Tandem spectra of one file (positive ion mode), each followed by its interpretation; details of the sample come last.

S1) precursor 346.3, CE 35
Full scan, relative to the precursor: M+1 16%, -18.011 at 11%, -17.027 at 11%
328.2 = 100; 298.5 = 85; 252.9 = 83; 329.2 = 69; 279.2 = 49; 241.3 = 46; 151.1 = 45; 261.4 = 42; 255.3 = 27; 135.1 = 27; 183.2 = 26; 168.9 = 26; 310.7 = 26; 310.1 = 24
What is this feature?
Ion formula probably C18H36NO5+. The call may need more than this one scan. Eluted at 4541 s.

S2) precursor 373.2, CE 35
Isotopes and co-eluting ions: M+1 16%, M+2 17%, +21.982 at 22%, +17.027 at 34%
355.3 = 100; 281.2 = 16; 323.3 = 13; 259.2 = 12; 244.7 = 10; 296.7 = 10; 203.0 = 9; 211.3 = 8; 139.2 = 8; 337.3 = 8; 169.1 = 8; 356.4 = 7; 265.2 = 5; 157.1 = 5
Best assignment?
Ion formula probably C23H33O4+. The call may need more than this one scan. Eluted at 4471 s.

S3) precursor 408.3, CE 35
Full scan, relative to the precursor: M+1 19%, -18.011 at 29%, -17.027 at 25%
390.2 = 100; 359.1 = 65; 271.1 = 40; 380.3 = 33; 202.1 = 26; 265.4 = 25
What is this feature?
Ion formula probably C21H39NNaO5+. Another ion of the same compound would help confirm this. Eluted at 4470 s.

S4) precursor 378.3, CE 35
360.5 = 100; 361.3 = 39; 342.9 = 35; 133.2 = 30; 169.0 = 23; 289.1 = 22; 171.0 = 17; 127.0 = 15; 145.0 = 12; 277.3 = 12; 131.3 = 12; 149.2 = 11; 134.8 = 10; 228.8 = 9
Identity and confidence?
Ion formula probably C19H40NO6+. The call may need more than this one scan. The spectrum may be mixed. Eluted at 4453 s.

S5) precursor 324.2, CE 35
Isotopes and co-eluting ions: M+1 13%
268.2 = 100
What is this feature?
Ion formula probably C20H26N3O+. This scan alone may not settle the call. Eluted at 4511 s.

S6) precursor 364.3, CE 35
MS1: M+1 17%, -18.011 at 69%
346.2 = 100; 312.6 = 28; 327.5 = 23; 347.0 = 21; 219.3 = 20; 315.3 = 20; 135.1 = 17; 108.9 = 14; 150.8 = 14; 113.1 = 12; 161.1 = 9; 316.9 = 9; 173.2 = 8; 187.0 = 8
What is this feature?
Ion formula probably C18H38NO6+. The call may need more than this one scan. Eluted at 4465 s.

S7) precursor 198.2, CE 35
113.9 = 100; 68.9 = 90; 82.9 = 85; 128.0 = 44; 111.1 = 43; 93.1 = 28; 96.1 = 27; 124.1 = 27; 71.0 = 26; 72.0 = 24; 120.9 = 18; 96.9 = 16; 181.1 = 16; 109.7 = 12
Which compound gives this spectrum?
Ion formula probably C12H24NO+. The call may need more than this one scan. Eluted at 4515 s.

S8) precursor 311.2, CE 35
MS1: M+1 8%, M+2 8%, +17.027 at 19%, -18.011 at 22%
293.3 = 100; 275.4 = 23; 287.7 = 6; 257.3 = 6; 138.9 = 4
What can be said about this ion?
The ion is C18H31O4+. This scan alone may not settle the call. Eluted at 4521 s.

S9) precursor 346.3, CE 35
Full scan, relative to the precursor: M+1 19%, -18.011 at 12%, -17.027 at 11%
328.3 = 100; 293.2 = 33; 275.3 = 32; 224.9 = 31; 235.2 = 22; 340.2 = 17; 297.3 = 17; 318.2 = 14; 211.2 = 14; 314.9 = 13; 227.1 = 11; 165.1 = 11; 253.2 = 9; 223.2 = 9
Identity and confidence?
Ion formula probably C18H36NO5+. The call may need more than this one scan. Eluted at 4491 s.

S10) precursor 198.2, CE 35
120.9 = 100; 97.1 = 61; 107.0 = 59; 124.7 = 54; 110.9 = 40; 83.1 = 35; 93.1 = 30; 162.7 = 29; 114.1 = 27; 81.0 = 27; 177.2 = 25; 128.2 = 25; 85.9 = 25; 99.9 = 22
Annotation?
Ion formula probably C12H24NO+. The call may need more than this one scan. Eluted at 4481 s.

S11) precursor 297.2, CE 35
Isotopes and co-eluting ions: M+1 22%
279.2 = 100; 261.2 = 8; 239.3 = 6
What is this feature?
Ion formula probably C18H33O3+. The call may need more than this one scan. Eluted at 4453 s.

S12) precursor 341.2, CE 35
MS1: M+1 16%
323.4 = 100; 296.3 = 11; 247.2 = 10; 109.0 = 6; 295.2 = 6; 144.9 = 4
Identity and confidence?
Ion formula probably C23H33O2+. The call may need more than this one scan. Eluted at 4537 s.

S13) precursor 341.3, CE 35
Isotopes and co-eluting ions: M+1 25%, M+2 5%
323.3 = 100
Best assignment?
Ion formula probably C23H33O2+. The call may need more than this one scan. Eluted at 4511 s.

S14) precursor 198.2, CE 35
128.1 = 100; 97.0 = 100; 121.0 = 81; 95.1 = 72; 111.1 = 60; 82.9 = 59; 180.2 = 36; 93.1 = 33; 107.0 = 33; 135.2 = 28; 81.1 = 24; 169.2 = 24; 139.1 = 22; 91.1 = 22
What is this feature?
Ion formula probably C12H24NO+. The call may need more than this one scan. Eluted at 4479 s.

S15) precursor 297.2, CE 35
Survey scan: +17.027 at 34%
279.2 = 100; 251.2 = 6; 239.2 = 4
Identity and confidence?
Ion formula probably C18H33O3+. This scan alone may not settle the call. Eluted at 4474 s.

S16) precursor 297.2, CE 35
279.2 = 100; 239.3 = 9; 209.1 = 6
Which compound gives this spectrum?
Ion formula probably C18H33O3+. The call may need more than this one scan. Eluted at 4523 s.

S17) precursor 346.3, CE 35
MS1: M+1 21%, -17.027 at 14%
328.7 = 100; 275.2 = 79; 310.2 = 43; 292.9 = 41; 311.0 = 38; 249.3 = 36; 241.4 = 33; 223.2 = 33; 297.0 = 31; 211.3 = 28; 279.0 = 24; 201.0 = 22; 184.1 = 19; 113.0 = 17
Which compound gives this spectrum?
Ion formula probably C18H36NO5+. The call may need more than this one scan. Eluted at 4514 s.

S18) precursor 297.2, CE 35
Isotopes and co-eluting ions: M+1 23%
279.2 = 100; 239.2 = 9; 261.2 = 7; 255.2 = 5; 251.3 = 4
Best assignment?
Ion formula probably C18H33O3+. This scan alone may not settle the call. Eluted at 4502 s.

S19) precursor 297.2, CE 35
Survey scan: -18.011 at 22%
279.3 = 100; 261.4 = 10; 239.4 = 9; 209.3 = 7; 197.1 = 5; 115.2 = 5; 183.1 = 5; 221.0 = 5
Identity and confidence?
Ion formula probably C18H33O3+. This scan alone may not settle the call. Eluted at 4498 s.

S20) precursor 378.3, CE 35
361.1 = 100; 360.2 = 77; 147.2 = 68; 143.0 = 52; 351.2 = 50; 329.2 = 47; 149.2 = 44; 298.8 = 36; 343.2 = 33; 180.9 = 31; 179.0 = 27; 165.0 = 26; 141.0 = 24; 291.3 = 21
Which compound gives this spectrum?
Ion formula probably C19H40NO6+. The call may need more than this one scan. The spectrum may be mixed. Eluted at 4508 s.

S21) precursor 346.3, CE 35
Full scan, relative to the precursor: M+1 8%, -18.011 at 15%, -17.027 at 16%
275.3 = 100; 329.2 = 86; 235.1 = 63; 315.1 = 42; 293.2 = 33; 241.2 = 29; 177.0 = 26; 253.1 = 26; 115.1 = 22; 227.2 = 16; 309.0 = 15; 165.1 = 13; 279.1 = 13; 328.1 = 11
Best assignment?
Ion formula probably C18H36NO5+. The call may need more than this one scan. Eluted at 4468 s.

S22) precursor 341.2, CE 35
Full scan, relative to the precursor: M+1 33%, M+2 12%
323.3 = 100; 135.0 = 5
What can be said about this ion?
Ion formula probably C23H33O2+. The call may need more than this one scan. Eluted at 4462 s.

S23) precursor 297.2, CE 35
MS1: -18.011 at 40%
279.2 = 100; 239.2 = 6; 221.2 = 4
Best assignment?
Ion formula probably C18H33O3+. This scan alone may not settle the call. Eluted at 4452 s.

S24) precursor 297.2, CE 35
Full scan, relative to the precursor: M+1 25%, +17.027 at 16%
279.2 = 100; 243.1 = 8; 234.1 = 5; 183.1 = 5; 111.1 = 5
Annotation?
Ion formula probably C18H33O3+. This scan alone may not settle the call. Estimated probability 0.70. Eluted at 4476 s.

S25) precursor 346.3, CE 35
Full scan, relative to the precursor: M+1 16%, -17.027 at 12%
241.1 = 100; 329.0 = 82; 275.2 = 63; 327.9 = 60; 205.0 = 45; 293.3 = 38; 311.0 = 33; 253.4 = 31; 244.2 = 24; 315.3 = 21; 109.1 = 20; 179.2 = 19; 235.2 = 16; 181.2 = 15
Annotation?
Ion formula probably C18H36NO5+. The call may need more than this one scan. Eluted at 4493 s.

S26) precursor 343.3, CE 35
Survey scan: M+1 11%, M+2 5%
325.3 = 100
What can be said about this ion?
Ion formula probably C20H39O2S+. The call may need more than this one scan. Eluted at 4488 s.

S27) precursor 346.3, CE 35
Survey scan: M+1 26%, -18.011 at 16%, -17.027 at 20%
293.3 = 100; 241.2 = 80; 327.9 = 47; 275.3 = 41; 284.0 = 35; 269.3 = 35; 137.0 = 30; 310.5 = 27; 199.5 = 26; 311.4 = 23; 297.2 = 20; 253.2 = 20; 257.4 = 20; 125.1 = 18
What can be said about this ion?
Ion formula probably C18H36NO5+. The call may need more than this one scan. Eluted at 4516 s.

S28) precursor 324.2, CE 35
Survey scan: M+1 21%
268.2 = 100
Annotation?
Ion formula probably C20H26N3O+. This scan alone may not settle the call. Eluted at 4513 s.

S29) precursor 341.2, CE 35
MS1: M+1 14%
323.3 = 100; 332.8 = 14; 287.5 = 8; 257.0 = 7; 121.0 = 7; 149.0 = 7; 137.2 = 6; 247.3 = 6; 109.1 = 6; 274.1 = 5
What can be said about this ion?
Ion formula probably C23H33O2+. The call may need more than this one scan. Eluted at 4464 s.

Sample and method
Instrument: LTQ-FT (Thermo Fisher Scientific)
Sample: blank injection
Title: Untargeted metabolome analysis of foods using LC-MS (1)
